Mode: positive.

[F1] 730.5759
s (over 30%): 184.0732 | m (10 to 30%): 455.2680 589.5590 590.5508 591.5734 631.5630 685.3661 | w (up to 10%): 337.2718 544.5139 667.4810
Tentative composition C41H81NO7P+. Class: Glycerophospholipids. A better scan would help confirm this. (p = 0.89). Observed at 8.6 min.
Peak assignments: 184.0732 = C5H15NO4P+ | 337.2718 = C21H37O3+ | 590.5508 = C38H72NO3+ | 591.5734 = C39H75O3+ | 631.5630 = C41H75O4+ (H6NO3P lost)

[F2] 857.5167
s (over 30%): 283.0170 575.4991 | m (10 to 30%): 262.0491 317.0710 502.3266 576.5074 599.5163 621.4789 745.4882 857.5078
Tentative composition C43H79NaO13P+. A better scan would help confirm this. (p = 0.73). Observed at 8.7 min.
Peak assignments: 575.4991 = C35H68NaO4+ | 857.5078 = C43H79NaO13P+ precursor

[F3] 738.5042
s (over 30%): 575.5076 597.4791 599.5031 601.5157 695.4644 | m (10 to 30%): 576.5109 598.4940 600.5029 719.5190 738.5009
Tentative composition C41H73NO8P+. (p = 0.74). Observed at 8.9 min.
Peak assignments: 575.5076 = C40H65NO+• | 598.4940 = C35H69NO4P+ | 599.5031 = C39H67O4+ | 601.5157 = C39H69O4+ | 695.4644 = C39H68O8P+ (C2H5N lost) | 738.5009 = C41H73NO8P+ precursor

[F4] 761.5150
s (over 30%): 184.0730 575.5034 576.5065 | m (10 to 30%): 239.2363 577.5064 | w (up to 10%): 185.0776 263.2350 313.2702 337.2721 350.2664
Probably PS 34:2, C40H74NO10P, as [M+H]+. What was isolated is the M+1 isotope of that ion. (p = 0.84). Observed at 9.0 min.

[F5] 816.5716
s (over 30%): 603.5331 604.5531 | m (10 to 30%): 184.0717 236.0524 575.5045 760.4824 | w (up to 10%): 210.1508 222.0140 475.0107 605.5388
Tentatively the lipid PS 38:2 (C44H82NO10P, [M+H]+). A better scan would help confirm this. (p = 0.68). Observed at 9.0 min.
Peak assignments: 236.0524 = C4H15NO8P+ | 575.5045 = C37H67O4+ | 603.5331 = C39H71O4+ | 604.5531 = C35H74NO6+

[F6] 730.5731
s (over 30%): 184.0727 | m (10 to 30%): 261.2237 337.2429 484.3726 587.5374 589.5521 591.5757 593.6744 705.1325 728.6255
Tentative composition C41H81NO7P+. Class: Glycerophospholipids. (p = 0.81). Observed at 9.0 min.
Peak assignments: 184.0727 = C5H15NO4P+ | 587.5374 = C39H71O3+ | 589.5521 = C39H73O3+

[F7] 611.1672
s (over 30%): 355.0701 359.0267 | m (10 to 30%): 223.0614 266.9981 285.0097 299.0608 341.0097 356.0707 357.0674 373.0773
Likely siloxane background ion. (p = 0.95). Observed at 9.1 min.

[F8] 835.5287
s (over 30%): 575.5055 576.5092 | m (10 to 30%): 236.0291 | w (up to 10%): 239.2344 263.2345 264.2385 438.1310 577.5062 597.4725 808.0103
Tentatively the lipid PI 34:2 (C43H79O13P, [M+H]+). A better scan would help confirm this. (p = 0.68). Observed at 9.2 min.
Peak assignments: 575.5055 = C37H67O4+ | 597.4725 = C35H65O7+

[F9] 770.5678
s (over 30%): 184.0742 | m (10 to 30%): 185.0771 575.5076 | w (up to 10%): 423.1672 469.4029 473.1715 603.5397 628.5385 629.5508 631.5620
Ion formula C43H81NO8P+; adduct and structure open. Observed at 9.2 min.

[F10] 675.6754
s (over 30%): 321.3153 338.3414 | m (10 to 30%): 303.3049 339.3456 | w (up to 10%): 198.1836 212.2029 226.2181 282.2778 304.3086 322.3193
Tentative composition C44H87N2O2+. This ion alone may not settle the call. (p = 0.89). Observed at 9.2 min.
Peak assignments: 282.2778 = C18H36NO+ | 303.3049 = C22H39+ | 321.3153 = C22H41O+ | 338.3414 = C22H44NO+

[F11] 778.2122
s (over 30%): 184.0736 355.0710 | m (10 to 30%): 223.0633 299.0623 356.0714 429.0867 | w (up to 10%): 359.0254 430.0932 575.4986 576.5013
Likely siloxane background ion. (p = 0.95). Observed at 9.3 min.

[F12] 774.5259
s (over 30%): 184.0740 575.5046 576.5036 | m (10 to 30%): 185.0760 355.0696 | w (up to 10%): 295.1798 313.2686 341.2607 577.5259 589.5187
Ion C41H77NO10P+, likely [M+H]+ of C41H76NO10P; structure open. Class: Glycerophospholipids. (p = 0.97). Observed at 9.4 min.
Peak assignments: 184.0740 = C5H15NO4P+ | 575.5046 = C37H67O4+ | 589.5187 = C38H69O4+

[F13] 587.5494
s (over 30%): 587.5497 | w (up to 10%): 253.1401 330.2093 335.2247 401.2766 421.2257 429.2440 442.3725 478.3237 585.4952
Tentative composition C36H72N2NaO2+. This ion alone may not settle the call. Observed at 9.4 min.

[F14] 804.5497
s (over 30%): 184.0738 599.4995 621.4884 622.4830 717.4460 745.4778 804.5579 | m (10 to 30%): 623.4927 718.4424 746.4792
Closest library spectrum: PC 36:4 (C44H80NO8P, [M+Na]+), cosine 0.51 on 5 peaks; too weak to name it. No formula scored well. Losses from the precursor: C3H9N to 745.4778. Observed at 9.4 min.

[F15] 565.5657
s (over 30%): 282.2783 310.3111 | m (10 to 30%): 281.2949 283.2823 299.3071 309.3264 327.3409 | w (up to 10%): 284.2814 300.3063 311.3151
[M+H]+ of C36H72N2O2; probably N-[2-(hexadecanoylamino)ethyl]octadecanamide, CCCCCCCCCCCCCCCCCC(=O)NCCNC(=O)CCCCCCCCCCCCCCC or a near isomer. (p = 0.72). Observed at 9.5 min.
Peak assignments: 281.2949 = C18H37N2+ | 282.2783 = C18H36NO+ | 309.3264 = C20H41N2+ | 310.3111 = C20H40NO+
Candidates for C36H72N2O2 [M+H]+, with the chance of each: N-[2-(hexadecanoylamino)ethyl]octadecanamide, CCCCCCCCCCCCCCCCCC(=O)NCCNC(=O)CCCCCCCCCCCCCCC, p=0.72 | something else, p=0.28

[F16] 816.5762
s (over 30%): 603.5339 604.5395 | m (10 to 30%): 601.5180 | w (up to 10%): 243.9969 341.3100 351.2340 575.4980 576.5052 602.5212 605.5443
Tentative composition C44H83NO10P+. Class: Glycerophospholipids. (p = 0.81). Observed at 9.5 min.
Peak assignments: 601.5180 = C39H69O4+ | 603.5339 = C39H71O4+

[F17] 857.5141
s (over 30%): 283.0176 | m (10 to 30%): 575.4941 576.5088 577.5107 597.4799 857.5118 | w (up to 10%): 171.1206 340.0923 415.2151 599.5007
Probably PI 34:2, C43H79O13P, as [M+Na]+. (p = 0.74). Observed at 9.5 min.
Peak assignments: 283.0176 = C6H13NaO9P+ | 857.5118 = C43H79NaO13P+ precursor

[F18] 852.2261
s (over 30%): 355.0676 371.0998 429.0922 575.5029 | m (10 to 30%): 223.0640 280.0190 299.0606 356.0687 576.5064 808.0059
Likely siloxane background ion. A better scan would help confirm this. (p = 0.92). Observed at 9.6 min.

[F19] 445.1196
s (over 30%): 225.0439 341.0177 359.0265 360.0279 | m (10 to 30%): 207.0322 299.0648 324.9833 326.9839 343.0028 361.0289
Likely siloxane background ion. (p = 0.95). Observed at 9.6 min.

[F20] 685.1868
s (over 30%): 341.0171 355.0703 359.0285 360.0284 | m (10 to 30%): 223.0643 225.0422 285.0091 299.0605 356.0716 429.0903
Likely siloxane background ion. (p = 0.95). Observed at 9.6 min.

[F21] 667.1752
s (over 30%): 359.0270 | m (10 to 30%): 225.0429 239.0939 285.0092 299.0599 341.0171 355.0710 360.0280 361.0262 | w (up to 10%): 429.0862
Likely siloxane background ion. (p = 0.95). Observed at 9.6 min.

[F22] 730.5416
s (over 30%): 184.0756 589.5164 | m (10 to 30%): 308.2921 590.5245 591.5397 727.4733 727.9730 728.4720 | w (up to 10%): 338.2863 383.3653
Ion formula C40H77NO8P+; adduct and structure open. A better scan would help confirm this. (p = 0.92). Observed at 9.6 min.
Peak assignments: 184.0756 = C12H10NO+ | 383.3653 = C28H47+ | 589.5164 = C38H69O4+ | 590.5245 = C34H73NO4P+

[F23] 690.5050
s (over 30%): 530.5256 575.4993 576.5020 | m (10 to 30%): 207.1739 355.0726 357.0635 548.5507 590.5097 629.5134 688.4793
Ion formula C37H73NO8P+; adduct and structure open. A better scan would help confirm this. Observed at 9.7 min.

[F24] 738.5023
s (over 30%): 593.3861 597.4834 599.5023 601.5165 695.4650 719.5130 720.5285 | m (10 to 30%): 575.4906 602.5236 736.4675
Tentative composition C41H73NO8P+. A better scan would help confirm this. Observed at 9.7 min.

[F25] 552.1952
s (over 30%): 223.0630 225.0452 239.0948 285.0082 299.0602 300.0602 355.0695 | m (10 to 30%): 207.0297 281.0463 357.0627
Likely siloxane background ion. (p = 0.95). Observed at 9.8 min.

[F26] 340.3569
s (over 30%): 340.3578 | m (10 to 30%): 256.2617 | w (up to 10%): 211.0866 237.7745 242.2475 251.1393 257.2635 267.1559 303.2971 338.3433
Ion formula C22H46NO+; adduct and structure open. A better scan would help confirm this. Observed at 9.8 min.

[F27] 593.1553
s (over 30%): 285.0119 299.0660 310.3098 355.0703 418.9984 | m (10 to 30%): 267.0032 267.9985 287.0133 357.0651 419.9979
Likely siloxane background ion. A better scan would help confirm this. (p = 0.93). Observed at 9.8 min.

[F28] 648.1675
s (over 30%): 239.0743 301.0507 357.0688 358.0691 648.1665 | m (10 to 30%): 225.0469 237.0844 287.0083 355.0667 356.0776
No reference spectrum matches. Ranked ion formulas (unconfirmed): C28H30N3O15+ (score 0.10, explains 88%). Observed at 9.9 min.

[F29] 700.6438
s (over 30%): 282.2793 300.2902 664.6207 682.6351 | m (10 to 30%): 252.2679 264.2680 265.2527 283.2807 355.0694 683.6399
Ion C42H86NO6+, likely [M+H]+ of C42H85NO6; structure open. Class: Sphingolipids. (p = 0.97). Observed at 10.0 min.
Peak assignments: 252.2679 = C17H34N+ | 264.2680 = C18H34N+ | 265.2527 = C18H33O+ | 282.2793 = C18H36NO+ | 300.2902 = C18H38NO2+ | 664.6207 = C42H82NO4+ (2 H2O lost) | 682.6351 = C42H84NO5+ (H2O lost)

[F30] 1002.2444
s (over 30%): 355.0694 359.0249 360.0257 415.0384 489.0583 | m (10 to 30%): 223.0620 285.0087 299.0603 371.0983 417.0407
Likely siloxane background ion. A better scan would help confirm this. (p = 0.93). Observed at 10.0 min.

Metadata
MS platform: maXis
Study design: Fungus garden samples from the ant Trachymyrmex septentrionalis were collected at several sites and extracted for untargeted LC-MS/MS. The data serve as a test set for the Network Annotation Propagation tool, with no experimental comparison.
Run type: blank
Method: C18 reversed phase, ESI, maXis Q-TOF
Study: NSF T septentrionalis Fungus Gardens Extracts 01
